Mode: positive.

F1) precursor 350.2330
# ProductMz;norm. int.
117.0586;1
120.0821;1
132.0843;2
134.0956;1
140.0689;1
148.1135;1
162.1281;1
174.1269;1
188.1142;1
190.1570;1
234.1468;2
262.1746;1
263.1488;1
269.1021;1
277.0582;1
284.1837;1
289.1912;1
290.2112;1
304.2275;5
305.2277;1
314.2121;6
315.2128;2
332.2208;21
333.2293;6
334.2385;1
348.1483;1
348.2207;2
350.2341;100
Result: Ion formula C20H32NO4+; adduct and structure open. Retention 4.1 min.

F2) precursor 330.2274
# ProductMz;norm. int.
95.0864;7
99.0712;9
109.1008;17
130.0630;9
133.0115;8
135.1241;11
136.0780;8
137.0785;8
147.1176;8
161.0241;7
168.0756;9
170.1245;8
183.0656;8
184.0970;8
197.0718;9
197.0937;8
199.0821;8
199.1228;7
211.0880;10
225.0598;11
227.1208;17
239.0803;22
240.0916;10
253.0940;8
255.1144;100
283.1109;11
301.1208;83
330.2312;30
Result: Ion formula probably C17H32NO5+. This ion alone may not settle the call. Much of the strong signal is not assigned to this ion. Retention 4.1 min.

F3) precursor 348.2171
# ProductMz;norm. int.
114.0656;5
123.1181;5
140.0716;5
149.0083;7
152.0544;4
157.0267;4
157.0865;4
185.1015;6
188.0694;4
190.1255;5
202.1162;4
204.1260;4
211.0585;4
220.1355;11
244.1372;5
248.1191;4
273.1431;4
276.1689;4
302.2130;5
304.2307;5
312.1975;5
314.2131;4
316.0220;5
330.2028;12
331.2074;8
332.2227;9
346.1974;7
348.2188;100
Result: Ion formula C20H30NO4+; adduct and structure open. Retention 4.1 min.

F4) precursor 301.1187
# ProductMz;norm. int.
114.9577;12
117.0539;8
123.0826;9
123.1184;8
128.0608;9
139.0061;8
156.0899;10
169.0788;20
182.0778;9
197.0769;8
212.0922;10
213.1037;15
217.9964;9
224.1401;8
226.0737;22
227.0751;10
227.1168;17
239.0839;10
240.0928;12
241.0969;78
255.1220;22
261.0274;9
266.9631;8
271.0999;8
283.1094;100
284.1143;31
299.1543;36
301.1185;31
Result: Ion formula C16H17N2O4+; adduct and structure open. Retention 4.1 min.

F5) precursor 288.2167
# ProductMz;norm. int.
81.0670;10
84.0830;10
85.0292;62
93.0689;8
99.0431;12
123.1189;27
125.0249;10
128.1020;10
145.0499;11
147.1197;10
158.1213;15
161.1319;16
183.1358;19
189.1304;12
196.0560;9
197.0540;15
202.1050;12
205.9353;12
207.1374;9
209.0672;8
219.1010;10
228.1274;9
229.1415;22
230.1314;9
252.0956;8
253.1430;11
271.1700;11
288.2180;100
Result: Ion formula probably C15H30NO4+. Retention 4.1 min.

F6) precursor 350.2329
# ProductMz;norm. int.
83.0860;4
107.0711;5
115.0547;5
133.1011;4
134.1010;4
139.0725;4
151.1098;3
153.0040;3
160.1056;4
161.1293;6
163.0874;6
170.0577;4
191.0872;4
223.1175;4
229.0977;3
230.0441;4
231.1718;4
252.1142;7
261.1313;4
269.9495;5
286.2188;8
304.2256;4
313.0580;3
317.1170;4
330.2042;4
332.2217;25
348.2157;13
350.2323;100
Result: C20H32NO4+; most likely C20H31NO4 as [M+H]+. No structure assigned. Retention 4.2 min.

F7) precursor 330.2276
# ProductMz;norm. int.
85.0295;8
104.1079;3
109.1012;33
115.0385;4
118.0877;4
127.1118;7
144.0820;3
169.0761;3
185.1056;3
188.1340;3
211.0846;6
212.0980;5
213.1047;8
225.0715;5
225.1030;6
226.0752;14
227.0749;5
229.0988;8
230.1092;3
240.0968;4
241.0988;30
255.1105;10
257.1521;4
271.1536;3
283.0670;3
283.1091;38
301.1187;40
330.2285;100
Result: Ion formula probably C17H32NO5+. Retention 4.1 min.

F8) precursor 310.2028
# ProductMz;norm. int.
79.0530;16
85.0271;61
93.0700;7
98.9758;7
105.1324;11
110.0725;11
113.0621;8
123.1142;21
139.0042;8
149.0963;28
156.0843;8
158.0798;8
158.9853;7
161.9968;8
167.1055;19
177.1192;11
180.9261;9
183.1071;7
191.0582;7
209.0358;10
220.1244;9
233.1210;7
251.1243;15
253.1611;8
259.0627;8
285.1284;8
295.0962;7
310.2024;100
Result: Ion formula C17H28NO4+; adduct and structure open. A better scan would help confirm this. Retention 4.2 min.

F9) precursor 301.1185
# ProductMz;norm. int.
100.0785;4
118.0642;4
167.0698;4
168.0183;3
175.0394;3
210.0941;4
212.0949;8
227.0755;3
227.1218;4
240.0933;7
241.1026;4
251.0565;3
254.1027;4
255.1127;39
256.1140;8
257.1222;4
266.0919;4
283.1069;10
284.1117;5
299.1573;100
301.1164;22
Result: C16H17N2O4+; most likely C16H16N2O4 as [M+H]+. No structure assigned. Much of the strong signal is not assigned to this ion. Retention 4.1 min.

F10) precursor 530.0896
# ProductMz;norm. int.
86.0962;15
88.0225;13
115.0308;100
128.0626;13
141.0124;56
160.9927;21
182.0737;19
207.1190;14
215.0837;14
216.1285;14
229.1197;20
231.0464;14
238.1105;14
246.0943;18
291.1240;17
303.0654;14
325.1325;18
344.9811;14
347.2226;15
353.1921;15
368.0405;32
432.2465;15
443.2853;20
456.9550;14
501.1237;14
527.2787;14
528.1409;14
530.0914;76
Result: Small ions: 86.0962 C5H12N+. Retention 4.1 min.

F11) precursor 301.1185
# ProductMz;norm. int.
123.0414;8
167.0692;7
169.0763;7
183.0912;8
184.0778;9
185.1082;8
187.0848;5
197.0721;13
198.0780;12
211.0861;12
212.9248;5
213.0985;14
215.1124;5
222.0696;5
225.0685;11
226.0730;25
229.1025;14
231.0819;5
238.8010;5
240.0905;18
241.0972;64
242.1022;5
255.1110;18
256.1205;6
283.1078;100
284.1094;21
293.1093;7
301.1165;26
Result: C16H17N2O4+; most likely C16H16N2O4 as [M+H]+. No structure assigned. Estimated probability 0.87. Retention 4.1 min.
Fragment ions: m/z 169.0763 C11H9N2+; m/z 183.0912 C12H11N2+; m/z 185.1082 C12H13N2+; m/z 197.0721 C12H9N2O+; m/z 211.0861 C13H11N2O+ (C3H6O3 lost); m/z 226.0730 C13H10N2O2+•; m/z 240.0905 C14H12N2O2+•; m/z 241.0972 C14H13N2O2+ (C2H4O2 lost); m/z 283.1078 C16H15N2O3+ (H2O lost); m/z 301.1165 C16H17N2O4+ (precursor)

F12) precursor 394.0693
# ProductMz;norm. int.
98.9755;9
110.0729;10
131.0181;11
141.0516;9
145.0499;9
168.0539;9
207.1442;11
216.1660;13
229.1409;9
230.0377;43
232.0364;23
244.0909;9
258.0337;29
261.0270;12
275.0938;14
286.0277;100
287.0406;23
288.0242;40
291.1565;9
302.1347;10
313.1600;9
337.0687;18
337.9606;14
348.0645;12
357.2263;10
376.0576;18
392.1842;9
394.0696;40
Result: C18H17ClNO7+; most likely C18H16ClNO7 as [M+H]+. No structure assigned. Estimated probability 0.82. Retention 4.2 min.
Candidates for C18H16ClNO7 [M+H]+, with the chance of each: 11% COC(=O)c1c(C)nc(CO)c(C(=O)OCC(=O)O)c1-c1ccccc1Cl (in silico); 7% COC(=O)c1c(C)nc(COCC(=O)O)c(C(=O)O)c1-c1ccccc1Cl (in silico); 82% other
Fragment ions: m/z 145.0499 C6H9O4+; m/z 230.0377 C13H9ClNO+; m/z 232.0364 C9H11ClNO4+; m/z 261.0270 C12H7NO6+•; m/z 286.0277 C15H9ClNO3+; m/z 348.0645 C17H15ClNO5+ (CH2O2 lost); m/z 376.0576 C18H15ClNO6+ (H2O lost); m/z 394.0696 C18H17ClNO7+ (precursor)

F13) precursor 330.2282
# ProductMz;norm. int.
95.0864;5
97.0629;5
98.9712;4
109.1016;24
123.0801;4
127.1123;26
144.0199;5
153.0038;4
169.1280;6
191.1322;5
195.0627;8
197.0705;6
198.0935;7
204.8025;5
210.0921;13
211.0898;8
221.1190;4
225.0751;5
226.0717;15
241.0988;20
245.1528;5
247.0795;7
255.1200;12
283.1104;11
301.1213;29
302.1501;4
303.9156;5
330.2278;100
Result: Small ions: 127.1123 C8H15O+, 109.1016 C8H13+. Retention 4.1 min.

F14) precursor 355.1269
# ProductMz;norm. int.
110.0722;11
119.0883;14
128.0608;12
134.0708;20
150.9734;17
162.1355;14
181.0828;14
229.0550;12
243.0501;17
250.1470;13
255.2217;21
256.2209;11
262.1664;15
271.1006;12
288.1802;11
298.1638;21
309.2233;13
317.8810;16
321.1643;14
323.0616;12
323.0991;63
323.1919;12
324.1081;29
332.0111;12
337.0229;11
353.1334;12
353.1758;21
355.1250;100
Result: Ion formula probably C17H20N2NaO5+. A better scan would help confirm this. Retention 4.1 min.

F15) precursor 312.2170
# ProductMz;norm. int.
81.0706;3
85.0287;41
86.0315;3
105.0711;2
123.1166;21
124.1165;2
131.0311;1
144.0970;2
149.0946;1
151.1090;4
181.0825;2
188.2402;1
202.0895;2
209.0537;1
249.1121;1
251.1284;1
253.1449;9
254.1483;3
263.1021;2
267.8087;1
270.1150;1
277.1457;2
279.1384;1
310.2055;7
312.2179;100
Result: Ion formula probably C17H30NO4+. A better scan would help confirm this. Estimated probability 0.89. Retention 4.2 min.
Fragment ions: m/z 81.0706 C6H9+; m/z 85.0287 C4H5O2+; m/z 123.1166 C9H15+; m/z 312.2179 C17H30NO4+ (precursor)

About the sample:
Organism or sample type: Homo sapiens
MS platform: maXis 4G
Study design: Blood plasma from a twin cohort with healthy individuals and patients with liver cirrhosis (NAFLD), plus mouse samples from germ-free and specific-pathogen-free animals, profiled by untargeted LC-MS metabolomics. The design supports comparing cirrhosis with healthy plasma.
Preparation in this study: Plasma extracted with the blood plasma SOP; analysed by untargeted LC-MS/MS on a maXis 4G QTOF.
Sample: clinical group: healthy; material: blood plasma
Dataset: Nobel twin study blood plasma
